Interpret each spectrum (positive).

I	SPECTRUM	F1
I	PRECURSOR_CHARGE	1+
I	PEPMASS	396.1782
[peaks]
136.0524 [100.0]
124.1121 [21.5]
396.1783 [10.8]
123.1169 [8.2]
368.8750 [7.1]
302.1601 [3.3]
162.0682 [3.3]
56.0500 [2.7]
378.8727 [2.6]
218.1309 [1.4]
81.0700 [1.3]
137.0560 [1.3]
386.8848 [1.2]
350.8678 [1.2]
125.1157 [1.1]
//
Low-mass fragments fit 124.1121 C8H14N+, 123.1169 C9H15+. Formula candidates: C16H31NO8P+, score 0.78. RT = 295 s

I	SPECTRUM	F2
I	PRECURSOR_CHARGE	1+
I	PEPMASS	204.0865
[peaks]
126.0549 [100.0] = C6H8NO2+ (C2H6O3 lost)
84.0444 [68.5] = C4H6NO+
84.9598 [63.1]
162.0072 [48.2]
113.9636 [40.5]
138.0552 [33.8] = C7H8NO2+ (CH6O3 lost)
60.0448 [29.7] = C2H6NO+
56.9652 [28.2]
129.0621 [28.0]
57.0704 [26.8] = C4H9+
144.0652 [21.5] = C6H10NO3+ (C2H4O2 lost)
186.0761 [20.8] = C8H12NO4+ (H2O lost)
162.0759 [18.9] = C6H12NO4+ (C2H2O lost)
181.0695 [17.8]
131.9740 [17.3]
143.9967 [17.0]
90.9766 [15.9]
204.0861 [10.9] = C8H14NO5+ precursor
168.0653 [7.4] = C8H10NO3+ (2 H2O lost)
177.9721 [7.2]
172.0641 [6.9]
152.0777 [6.7]
//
[M+H-H2O]+ of C8H15NO6; a weak lead is N-acetylglucosamine, CC(=O)NC1C(O)OC(CO)C(O)C1O or something close to it. (p = 0.56). RT = 297 s.
Possible structures (probability): 0.17 N-acetylglucosamine, CC(=O)NC1C(O)OC(CO)C(O)C1O as [M+H-H2O]+; 0.04 N-Acetyl-D-Mannosamine, CC(=O)NC(C=O)C(O)C(O)C(O)CO as [M+H-H2O]+; 0.03 CC1=NC2C(O1)OC(CO)C(O)C2O as [M+H]+; 0.76 something else

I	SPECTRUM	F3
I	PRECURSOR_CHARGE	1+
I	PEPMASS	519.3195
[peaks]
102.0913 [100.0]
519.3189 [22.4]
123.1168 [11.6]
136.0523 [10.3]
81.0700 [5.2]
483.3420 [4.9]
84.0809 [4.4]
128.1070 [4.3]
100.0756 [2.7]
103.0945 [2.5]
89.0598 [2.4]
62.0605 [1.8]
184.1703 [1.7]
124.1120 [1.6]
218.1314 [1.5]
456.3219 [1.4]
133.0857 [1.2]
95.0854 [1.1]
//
Formula candidates: C25H48N2O7P+, score 0.53. The first would be C25H47N2O7P as [M+H]+. If C25H48N2O7P+: peaks explained: 128.1070 C7H14NO+, 123.1168 C9H15+, 102.0913 C5H12NO+, 84.0809 C5H10N+, 81.0700 C6H9+. RT = 298 s

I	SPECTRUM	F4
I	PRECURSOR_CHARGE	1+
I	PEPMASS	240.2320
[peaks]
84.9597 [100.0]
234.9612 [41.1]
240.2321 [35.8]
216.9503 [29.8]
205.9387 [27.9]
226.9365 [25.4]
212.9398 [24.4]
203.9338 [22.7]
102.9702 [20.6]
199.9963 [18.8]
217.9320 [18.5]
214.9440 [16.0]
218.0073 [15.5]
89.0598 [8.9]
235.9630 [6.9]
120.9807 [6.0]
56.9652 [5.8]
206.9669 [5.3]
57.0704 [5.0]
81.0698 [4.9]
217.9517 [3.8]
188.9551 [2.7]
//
Tentative composition C15H30NO+. May be an in-source fragment. Some main peaks are unassigned, so the spectrum may be mixed. RT = 298 s

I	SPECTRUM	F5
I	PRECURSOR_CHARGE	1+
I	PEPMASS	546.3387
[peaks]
124.1120 [100.0] = C8H14N+
409.3053 [57.1]
102.0914 [56.6] = C5H12NO+
546.3384 [30.7] = C29H49NNaO7+ precursor
302.1950 [29.0] = C15H28NO5+
168.1385 [23.2] = C10H18NO+
89.0596 [21.5]
469.3278 [17.0] = C28H46NaO4+ (CH3NO3 lost)
70.0655 [15.9] = C4H8N+
133.0860 [15.5]
457.3283 [14.1] = C27H46NaO4+ (C2H3NO3 lost)
123.1168 [14.1] = C9H15+
410.3069 [5.2]
152.1441 [4.7] = C10H18N+
73.0287 [3.9]
125.1156 [3.8]
102.0677 [3.7]
123.1252 [3.6]
81.0701 [3.6]
513.4777 [3.3]
67.0547 [3.2]
87.0437 [3.1]
//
Tentative composition C29H49NNaO7+. Another ion of the same compound would help confirm this. (p = 0.50). RT = 299 s

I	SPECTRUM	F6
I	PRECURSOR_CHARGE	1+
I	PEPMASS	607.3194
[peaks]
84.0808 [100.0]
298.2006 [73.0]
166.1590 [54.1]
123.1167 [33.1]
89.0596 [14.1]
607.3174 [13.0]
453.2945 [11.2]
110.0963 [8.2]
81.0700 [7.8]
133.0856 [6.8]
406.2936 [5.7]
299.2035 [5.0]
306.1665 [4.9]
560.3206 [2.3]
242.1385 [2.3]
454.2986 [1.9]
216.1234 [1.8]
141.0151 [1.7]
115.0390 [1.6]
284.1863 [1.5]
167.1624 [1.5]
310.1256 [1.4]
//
Low-mass fragments fit 166.1590 C11H20N+, 133.0856 C6H13O3+, 123.1167 C9H15+, 110.0963 C7H12N+, 89.0596 C4H9O2+, 84.0808 C5H10N+, 81.0700 C6H9+. Often a marker: 84.0808 (lysine or pipecolate immonium); isomers are possible. RT = 301 s

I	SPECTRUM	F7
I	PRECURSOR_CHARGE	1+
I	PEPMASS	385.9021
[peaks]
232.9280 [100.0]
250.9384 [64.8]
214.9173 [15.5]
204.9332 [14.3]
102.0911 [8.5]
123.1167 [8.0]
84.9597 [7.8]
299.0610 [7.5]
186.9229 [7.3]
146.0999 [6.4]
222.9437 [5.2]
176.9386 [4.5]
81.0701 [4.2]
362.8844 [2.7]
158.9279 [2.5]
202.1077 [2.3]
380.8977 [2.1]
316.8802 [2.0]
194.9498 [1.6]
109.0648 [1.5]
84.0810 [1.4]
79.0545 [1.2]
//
Likely inorganic or metal-containing ion. (p = 0.80). RT = 302 s

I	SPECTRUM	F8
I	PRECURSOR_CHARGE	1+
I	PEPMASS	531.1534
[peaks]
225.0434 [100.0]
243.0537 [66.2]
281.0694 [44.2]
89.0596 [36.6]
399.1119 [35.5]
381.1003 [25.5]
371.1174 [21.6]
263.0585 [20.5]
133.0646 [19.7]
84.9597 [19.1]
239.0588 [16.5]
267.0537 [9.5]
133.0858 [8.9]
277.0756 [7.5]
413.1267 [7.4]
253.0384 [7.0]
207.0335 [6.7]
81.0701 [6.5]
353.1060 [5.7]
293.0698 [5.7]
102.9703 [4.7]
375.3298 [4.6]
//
Losses from the precursor: C5H8O4 to 399.1119. Low-mass fragments fit 133.0858 C6H13O3+, 89.0596 C4H9O2+, 81.0701 C6H9+. Often a marker: 89.0596 (polyethylene glycol unit); isomers are possible. RT = 302 s

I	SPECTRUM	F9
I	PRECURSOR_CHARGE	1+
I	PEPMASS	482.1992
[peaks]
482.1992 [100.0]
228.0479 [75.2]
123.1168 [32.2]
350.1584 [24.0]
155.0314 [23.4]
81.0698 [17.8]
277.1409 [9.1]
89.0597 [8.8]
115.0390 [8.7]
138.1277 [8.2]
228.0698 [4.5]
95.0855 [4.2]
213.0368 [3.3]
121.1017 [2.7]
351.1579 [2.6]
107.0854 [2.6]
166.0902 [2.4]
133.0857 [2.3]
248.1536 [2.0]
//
Losses from the precursor: C5H8O4 to 350.1584. Formula candidates: C21H33NNaO10+, score 0.58. The first would be C21H33NO10 as [M+Na]+. If C21H33NNaO10+: fragments: 277.1409 C14H22NaO4+, 228.0479 C7H11NNaO6+, 213.0368 C7H10NaO6+, 155.0314 C5H8NaO4+, 138.1277 C9H16N+, 123.1168 C9H15+, 115.0390 C5H7O3+, 95.0855 C7H11+, 89.0597 C4H9O2+, 81.0698 C6H9+. RT = 303 s

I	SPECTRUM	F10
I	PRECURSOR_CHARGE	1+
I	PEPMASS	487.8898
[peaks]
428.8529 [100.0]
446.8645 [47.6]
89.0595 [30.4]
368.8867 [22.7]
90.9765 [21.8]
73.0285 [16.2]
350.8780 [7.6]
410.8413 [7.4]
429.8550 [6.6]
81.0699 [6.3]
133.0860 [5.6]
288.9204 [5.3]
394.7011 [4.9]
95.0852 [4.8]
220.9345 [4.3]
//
Likely inorganic or metal-containing ion. (p = 0.80). RT = 303 s

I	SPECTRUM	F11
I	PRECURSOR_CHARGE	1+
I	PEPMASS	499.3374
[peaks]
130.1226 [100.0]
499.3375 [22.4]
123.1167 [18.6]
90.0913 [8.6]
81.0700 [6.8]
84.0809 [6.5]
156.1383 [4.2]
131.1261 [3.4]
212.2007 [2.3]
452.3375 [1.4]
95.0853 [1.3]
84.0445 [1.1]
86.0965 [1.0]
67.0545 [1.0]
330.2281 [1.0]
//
Formula candidates: C26H47N2O7+, score 0.67. If C26H47N2O7+: peaks explained: 156.1383 C9H18NO+, 130.1226 C7H16NO+, 123.1167 C9H15+, 90.0913 C4H12NO+, 84.0809 C5H10N+, 81.0700 C6H9+. RT = 304 s

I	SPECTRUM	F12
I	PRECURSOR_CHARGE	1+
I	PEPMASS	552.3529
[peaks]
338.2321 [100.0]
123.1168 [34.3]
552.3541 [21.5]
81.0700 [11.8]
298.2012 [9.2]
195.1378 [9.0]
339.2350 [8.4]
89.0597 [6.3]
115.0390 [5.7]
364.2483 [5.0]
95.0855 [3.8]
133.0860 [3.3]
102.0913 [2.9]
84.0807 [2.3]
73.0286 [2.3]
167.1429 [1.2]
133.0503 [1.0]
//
Formula candidates: C30H50NO8+, score 0.90. If C30H50NO8+: peaks explained: 364.2483 C21H34NO4+, 338.2321 C19H32NO4+, 298.2012 C16H28NO4+, 195.1378 C12H19O2+, 123.1168 C9H15+, 115.0390 C5H7O3+, 81.0700 C6H9+. RT = 304 s

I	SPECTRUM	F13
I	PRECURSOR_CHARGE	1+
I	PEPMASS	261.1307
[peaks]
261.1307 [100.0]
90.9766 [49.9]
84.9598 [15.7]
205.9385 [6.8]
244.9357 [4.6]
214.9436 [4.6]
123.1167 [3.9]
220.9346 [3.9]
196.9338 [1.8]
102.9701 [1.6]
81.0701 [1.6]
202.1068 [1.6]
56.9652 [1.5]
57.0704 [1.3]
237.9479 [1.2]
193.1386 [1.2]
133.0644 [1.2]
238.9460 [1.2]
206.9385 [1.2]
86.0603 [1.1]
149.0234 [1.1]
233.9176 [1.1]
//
Likely inorganic or metal-containing ion. (p = 0.80). RT = 305 s

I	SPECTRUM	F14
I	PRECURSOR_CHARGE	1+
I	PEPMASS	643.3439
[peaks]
216.1231 [100.0] = C10H18NO4+
123.1167 [27.4] = C9H15+
159.0652 [26.9] = C7H11O4+
81.0700 [11.7] = C6H9+
89.0598 [9.6]
429.2263 [8.4] = C25H33O6+
84.0808 [7.6] = C5H10N+
115.0390 [6.7] = C5H7O3+
99.0441 [6.5] = C5H7O2+
133.0858 [5.9]
102.0914 [5.4] = C5H12NO+
242.1389 [4.8] = C12H20NO4+
260.1122 [4.6] = C11H18NO6+
643.3419 [4.4] = C32H47N6O8+ precursor
130.1225 [4.3] = C7H16NO+
217.1258 [3.9]
176.0914 [1.6]
177.1120 [1.6]
298.2010 [1.5]
203.0539 [1.5]
67.0544 [1.3]
87.0442 [1.3]
//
Tentative composition C32H47N6O8+. This spectrum alone may not be enough to confirm it. (p = 0.56). RT = 308 s

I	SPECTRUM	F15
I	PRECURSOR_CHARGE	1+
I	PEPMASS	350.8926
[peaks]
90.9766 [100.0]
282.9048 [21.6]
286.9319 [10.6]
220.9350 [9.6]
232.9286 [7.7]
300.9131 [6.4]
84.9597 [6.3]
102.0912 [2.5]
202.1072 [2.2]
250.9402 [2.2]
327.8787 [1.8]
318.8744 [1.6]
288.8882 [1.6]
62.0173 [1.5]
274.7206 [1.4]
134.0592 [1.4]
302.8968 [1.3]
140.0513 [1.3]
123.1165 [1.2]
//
Likely inorganic or metal-containing ion. (p = 0.80). RT = 308 s

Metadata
Mass spectrometer: Q Exactive
Study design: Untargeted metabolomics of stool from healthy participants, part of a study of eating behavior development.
Run type: blank
Method: C18 RP-UHPLC, Q Exactive, positive mode
Title: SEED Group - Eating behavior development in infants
Keywords: Metabolomics
MassIVE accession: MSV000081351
